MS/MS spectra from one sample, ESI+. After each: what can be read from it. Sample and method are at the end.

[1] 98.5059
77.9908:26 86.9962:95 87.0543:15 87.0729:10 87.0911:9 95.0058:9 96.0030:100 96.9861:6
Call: No formula scored well. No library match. Elutes at 11.3 min.

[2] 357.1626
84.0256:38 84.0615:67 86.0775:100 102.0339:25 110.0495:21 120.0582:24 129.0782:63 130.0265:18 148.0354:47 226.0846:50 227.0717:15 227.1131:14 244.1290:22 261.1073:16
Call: Small ions: 102.0339 C7H4N+. No formula scored well. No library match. Elutes at 2.3 min.

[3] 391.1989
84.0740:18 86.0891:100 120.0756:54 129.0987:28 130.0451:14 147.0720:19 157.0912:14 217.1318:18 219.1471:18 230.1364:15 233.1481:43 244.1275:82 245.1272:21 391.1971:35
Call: Ion formula probably C22H28N2NaO3+. Some main peaks are unassigned, so the spectrum may be mixed. Elutes at 1.2 min.

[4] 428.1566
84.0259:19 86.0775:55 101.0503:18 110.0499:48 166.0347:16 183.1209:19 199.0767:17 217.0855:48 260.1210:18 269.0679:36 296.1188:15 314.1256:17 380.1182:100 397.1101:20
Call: No formula scored well. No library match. Elutes at 2.3 min.

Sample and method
Organism listed for the study: Homo sapiens
MS platform: maXis
Sample: extract: SPE, 100% methanol elution; strain: Neisseria flavescens SK114; method: C18 reverse phase, positive ESI, maXis Impact HD; medium: tryptic soy broth; material: culture supernatant; setting: aerobic
Project: HMP cultures full set
Tags: bacteria, cultures, gut
MassIVE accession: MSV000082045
